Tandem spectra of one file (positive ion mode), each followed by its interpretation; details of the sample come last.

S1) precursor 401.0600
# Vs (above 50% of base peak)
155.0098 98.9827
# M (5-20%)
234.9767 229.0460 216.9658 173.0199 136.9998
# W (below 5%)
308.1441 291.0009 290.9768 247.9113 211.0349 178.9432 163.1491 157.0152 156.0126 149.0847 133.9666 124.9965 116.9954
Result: [M+H]+ of C9H22O13P2; best candidate, uncertain: bis(glycerophospho)glycerol, O=P(O)(OCC(O)CO)OCC(O)COP(=O)(O)OCC(O)CO. Likely class: Organic phosphoric acids and derivatives. RT = 14 s.
Peaks: 234.9767 C3H9O8P2+ (C6H14O5 lost) | 229.0460 C6H14O7P+ (C3H9O6P lost) | 216.9658 C3H7O7P2+ (C6H16O6 lost) | 211.0349 C6H12O6P+ (C3H11O7P lost) | 173.0199 C3H10O6P+ | 155.0098 C3H8O5P+ | 136.9998 C3H6O4P+ | 98.9827 H4O4P+
Candidates for C9H22O13P2 [M+H]+, with the chance of each: bis(glycerophospho)glycerol, O=P(O)(OCC(O)CO)OCC(O)COP(=O)(O)OCC(O)CO, p=61% | O=P(O)(OCC(O)CO)OP(=O)(OCC(O)CO)OCC(O)CO, p=8% | none of these, p=31%

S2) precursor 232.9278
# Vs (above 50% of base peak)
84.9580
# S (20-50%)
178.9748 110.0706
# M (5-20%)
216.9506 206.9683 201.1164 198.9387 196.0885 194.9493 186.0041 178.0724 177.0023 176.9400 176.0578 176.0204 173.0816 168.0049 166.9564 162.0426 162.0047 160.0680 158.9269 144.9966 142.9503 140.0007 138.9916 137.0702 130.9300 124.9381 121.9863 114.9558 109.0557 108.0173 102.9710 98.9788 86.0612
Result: Best ion formula, uncertain: C4H3NaO6PS+. This ion alone may not settle the call. Some main peaks are unassigned, so the spectrum may be mixed. RT = 24 s

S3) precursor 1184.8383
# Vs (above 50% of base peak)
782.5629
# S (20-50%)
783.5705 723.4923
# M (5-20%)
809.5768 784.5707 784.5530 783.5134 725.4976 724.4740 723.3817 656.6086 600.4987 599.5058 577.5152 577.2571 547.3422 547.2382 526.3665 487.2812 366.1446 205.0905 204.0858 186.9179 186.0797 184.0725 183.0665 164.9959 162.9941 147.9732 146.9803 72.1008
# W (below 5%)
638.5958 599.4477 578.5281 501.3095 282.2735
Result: Tentatively CC=CCC(C)C=C1C(=O)NC(CC)C(=O)N(C)CC(=O)N(C)C(CC(C)C)C(=O)NC(C(C)C)C(=O)N(C)C(CC(C)C)C(=O)NC(C)C(=O)NC(C)C(=O)N(C)C(CC(C)C)C(=O)N(C)C(CC(C)C)C(=O)N(C)C(C(C)C)C(=O)N1C or a related isomer (C62H109N11O11, [M+H]+). RT = 286 s.
Peaks: 723.3817 C40H55N2O10+ | 183.0665 C10H7N4+

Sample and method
Organism: Mus musculus
Acquired on: impact
Genotype: ApoE knockout
Material: feces
Title: ApoE-Knockout Mice Hypoxia Antibiotics
MassIVE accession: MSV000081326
